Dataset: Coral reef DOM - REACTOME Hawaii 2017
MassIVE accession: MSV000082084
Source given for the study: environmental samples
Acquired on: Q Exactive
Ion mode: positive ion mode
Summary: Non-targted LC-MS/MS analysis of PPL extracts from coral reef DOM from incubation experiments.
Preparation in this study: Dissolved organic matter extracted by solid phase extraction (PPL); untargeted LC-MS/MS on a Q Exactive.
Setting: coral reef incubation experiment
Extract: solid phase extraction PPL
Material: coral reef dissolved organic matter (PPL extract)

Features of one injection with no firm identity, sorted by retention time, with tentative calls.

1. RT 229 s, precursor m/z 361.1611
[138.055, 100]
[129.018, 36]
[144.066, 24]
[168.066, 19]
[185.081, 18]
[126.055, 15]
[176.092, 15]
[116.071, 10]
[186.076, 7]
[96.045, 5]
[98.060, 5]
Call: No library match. Formula: undetermined. Fragments with one fitting formula: 168.066 C8H10NO3+, 144.066 C6H10NO3+, 138.055 C7H8NO2+, 129.018 C5H5O4+, 126.055 C6H8NO2+, 116.071 C5H10NO2+, 96.045 C5H6NO+.

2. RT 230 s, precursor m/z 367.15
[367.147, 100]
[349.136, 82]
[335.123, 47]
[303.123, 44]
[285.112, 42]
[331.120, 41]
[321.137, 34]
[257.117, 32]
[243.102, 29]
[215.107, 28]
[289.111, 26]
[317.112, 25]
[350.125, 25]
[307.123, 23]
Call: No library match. Formula: undetermined.

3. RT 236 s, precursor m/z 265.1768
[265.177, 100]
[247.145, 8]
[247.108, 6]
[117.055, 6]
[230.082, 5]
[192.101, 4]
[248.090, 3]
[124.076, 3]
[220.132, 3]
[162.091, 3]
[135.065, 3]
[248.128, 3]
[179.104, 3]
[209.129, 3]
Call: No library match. Formula: undetermined. Fragments with one fitting formula: 135.065 C5H11O4+, 117.055 C5H9O3+.

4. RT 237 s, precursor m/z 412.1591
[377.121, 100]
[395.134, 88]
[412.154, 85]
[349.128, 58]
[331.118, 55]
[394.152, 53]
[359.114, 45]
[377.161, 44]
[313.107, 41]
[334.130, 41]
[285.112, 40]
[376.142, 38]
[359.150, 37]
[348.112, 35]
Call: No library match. Formula: undetermined.

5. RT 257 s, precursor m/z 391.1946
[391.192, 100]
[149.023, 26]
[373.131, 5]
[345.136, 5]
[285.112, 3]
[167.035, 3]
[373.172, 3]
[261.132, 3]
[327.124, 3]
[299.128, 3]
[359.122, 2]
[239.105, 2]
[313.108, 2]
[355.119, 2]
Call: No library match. Formula: undetermined.

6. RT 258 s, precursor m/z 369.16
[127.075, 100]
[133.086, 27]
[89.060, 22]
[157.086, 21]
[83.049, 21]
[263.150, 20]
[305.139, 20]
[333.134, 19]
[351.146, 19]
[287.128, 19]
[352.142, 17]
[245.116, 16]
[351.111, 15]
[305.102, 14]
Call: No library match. Formula: undetermined. Fragments with one fitting formula: 157.086 C8H13O3+, 133.086 C6H13O3+, 127.075 C7H11O2+, 89.060 C4H9O2+, 83.049 C5H7O+.

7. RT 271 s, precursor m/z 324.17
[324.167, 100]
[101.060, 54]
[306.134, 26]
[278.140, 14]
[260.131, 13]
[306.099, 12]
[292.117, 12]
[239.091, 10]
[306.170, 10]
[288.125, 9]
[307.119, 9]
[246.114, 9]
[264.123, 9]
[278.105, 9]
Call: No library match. Formula: undetermined. Fragments with one fitting formula: 101.060 C5H9O2+.

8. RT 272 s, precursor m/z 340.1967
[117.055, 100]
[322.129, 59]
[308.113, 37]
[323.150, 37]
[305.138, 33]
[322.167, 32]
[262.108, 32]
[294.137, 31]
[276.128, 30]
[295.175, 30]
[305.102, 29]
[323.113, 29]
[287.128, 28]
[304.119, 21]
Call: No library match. Formula: undetermined. Fragments with one fitting formula: 117.055 C5H9O3+.

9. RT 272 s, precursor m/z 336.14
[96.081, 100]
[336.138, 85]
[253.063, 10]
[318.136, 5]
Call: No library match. Formula: undetermined. Fragments with one fitting formula: 96.081 C6H10N+.

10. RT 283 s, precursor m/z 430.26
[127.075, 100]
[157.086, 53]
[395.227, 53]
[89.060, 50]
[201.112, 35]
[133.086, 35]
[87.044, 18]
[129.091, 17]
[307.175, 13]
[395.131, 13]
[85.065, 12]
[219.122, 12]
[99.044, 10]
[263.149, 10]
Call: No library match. Formula: undetermined. Fragments with one fitting formula: 157.086 C8H13O3+, 133.086 C6H13O3+, 129.091 C7H13O2+, 127.075 C7H11O2+, 99.044 C5H7O2+, 89.060 C4H9O2+, 87.044 C4H7O2+, 85.065 C5H9O+.

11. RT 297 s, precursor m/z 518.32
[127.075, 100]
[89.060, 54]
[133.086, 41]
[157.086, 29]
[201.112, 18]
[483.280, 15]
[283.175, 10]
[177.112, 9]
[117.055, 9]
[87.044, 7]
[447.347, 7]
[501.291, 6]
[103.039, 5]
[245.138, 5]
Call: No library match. Formula: undetermined. Fragments with one fitting formula: 157.086 C8H13O3+, 133.086 C6H13O3+, 127.075 C7H11O2+, 117.055 C5H9O3+, 89.060 C4H9O2+, 87.044 C4H7O2+.

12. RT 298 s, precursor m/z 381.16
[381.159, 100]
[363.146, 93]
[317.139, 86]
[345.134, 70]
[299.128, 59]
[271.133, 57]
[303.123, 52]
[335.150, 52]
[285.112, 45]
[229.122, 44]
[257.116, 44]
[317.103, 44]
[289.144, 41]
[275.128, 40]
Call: Reads as calcium adduct ion (CaC13H31N3O5S+).

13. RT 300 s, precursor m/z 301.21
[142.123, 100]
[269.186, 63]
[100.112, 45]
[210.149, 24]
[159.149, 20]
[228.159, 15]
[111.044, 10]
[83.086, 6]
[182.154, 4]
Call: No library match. Formula: undetermined. Fragments with one fitting formula: 159.149 C8H19N2O+, 100.112 C6H14N+, 83.086 C6H11+.

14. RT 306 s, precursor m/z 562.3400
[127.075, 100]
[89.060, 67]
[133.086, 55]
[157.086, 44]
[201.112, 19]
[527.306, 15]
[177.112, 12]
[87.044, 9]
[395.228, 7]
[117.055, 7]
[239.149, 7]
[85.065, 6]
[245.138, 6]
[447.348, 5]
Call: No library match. Formula: undetermined. Fragments with one fitting formula: 157.086 C8H13O3+, 133.086 C6H13O3+, 127.075 C7H11O2+, 117.055 C5H9O3+, 89.060 C4H9O2+, 87.044 C4H7O2+, 85.065 C5H9O+.

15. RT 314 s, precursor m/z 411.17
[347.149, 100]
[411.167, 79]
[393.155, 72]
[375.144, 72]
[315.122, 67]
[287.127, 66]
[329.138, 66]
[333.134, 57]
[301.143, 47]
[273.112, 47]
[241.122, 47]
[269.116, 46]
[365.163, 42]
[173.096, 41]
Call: Reads as calcium adduct ion (CaC16H34NO6Cl+).

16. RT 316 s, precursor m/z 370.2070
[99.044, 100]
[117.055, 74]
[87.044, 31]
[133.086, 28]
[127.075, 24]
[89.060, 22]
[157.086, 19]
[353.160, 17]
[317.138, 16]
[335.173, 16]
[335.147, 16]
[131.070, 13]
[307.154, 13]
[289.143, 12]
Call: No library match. Formula: undetermined. Fragments with one fitting formula: 157.086 C8H13O3+, 133.086 C6H13O3+, 131.070 C6H11O3+, 127.075 C7H11O2+, 117.055 C5H9O3+, 99.044 C5H7O2+, 89.060 C4H9O2+, 87.044 C4H7O2+.

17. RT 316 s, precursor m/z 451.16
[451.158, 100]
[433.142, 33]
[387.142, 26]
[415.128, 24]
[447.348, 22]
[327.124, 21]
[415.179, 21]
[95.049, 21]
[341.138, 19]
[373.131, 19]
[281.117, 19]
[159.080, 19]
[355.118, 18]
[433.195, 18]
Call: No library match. Formula: undetermined. Fragments with one fitting formula: 95.049 C6H7O+.

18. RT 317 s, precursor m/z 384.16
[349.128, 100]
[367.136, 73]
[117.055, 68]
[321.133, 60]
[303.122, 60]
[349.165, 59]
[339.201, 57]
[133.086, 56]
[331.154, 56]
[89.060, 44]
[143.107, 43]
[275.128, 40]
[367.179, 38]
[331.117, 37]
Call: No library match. Formula: undetermined. Fragments with one fitting formula: 143.107 C8H15O2+, 133.086 C6H13O3+, 117.055 C5H9O3+, 89.060 C4H9O2+.

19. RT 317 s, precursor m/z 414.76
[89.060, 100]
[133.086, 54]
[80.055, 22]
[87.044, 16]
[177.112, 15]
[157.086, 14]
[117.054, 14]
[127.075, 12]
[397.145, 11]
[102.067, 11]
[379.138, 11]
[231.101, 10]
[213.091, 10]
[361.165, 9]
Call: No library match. Formula: undetermined. Fragments with one fitting formula: 157.086 C8H13O3+, 133.086 C6H13O3+, 127.075 C7H11O2+, 117.054 C5H9O3+, 89.060 C4H9O2+, 87.044 C4H7O2+.

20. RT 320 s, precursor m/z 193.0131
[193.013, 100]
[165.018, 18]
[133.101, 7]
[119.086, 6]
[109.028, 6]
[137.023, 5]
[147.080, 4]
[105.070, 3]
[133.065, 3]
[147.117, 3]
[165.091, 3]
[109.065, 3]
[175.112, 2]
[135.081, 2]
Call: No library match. Formula: undetermined.

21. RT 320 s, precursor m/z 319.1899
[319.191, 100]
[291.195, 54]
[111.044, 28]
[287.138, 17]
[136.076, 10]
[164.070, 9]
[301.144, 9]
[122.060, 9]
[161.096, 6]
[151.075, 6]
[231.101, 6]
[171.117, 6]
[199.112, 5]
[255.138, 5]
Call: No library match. Formula: undetermined. Fragments with one fitting formula: 171.117 C13H15+, 111.044 C6H7O2+.

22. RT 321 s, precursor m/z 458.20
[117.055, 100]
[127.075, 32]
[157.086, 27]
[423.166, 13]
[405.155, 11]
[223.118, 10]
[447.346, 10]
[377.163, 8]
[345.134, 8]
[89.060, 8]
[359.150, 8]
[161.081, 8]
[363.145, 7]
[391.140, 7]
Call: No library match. Formula: undetermined. Fragments with one fitting formula: 161.081 C7H13O4+, 157.086 C8H13O3+, 127.075 C7H11O2+, 117.055 C5H9O3+, 89.060 C4H9O2+.

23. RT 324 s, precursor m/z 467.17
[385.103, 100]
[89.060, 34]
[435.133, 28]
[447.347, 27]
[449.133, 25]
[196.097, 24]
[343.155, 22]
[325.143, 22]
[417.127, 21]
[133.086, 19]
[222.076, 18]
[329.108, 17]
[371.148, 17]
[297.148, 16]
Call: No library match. Formula: undetermined. Fragments with one fitting formula: 133.086 C6H13O3+, 89.060 C4H9O2+.

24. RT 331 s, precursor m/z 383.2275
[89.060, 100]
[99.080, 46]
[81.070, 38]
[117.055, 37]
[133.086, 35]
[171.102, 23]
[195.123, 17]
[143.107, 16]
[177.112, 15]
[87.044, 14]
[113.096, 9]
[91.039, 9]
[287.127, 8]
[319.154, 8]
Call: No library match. Formula: undetermined. Fragments with one fitting formula: 171.102 C9H15O3+, 143.107 C8H15O2+, 133.086 C6H13O3+, 117.055 C5H9O3+, 113.096 C7H13O+, 99.080 C6H11O+, 91.039 C3H7O3+, 89.060 C4H9O2+, 87.044 C4H7O2+, 81.070 C6H9+.

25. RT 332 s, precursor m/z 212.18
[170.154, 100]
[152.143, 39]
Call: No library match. Formula: undetermined.

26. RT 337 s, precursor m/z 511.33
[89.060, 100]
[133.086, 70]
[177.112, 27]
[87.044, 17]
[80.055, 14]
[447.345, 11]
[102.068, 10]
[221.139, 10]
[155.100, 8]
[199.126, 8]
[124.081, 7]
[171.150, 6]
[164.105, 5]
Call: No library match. Formula: undetermined. Fragments with one fitting formula: 171.150 C9H19N2O+, 133.086 C6H13O3+, 89.060 C4H9O2+, 87.044 C4H7O2+.

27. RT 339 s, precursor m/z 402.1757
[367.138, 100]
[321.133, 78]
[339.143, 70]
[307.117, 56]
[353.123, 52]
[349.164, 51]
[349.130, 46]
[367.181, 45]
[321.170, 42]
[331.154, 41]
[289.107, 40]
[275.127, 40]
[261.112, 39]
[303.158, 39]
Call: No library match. Formula: undetermined.

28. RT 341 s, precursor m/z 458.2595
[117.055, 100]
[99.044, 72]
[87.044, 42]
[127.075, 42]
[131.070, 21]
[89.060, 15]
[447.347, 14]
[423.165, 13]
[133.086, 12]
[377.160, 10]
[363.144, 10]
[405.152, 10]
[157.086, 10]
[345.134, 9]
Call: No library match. Formula: undetermined. Fragments with one fitting formula: 157.086 C8H13O3+, 133.086 C6H13O3+, 131.070 C6H11O3+, 127.075 C7H11O2+, 117.055 C5H9O3+, 99.044 C5H7O2+, 89.060 C4H9O2+, 87.044 C4H7O2+.

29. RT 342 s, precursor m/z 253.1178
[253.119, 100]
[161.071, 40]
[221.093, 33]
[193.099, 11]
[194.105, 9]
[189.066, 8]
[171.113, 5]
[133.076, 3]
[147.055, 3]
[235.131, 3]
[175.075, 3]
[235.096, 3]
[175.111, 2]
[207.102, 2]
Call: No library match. Formula: undetermined. Fragments with one fitting formula: 171.113 C8H15N2O2+, 133.076 C8H9N2+.
